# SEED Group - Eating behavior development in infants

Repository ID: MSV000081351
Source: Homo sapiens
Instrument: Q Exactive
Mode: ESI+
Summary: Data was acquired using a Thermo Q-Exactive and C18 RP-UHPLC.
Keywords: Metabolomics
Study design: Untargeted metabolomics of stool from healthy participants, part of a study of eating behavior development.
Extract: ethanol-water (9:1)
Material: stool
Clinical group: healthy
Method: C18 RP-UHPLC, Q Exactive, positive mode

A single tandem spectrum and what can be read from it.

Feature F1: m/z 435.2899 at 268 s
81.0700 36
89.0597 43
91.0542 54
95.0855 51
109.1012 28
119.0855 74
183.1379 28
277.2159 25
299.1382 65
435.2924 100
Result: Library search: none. Formula: undetermined. By mass alone: 119.0855 C9H11+, 109.1012 C8H13+, 95.0855 C7H11+, 91.0542 C7H7+, 89.0597 C4H9O2+, 81.0700 C6H9+.
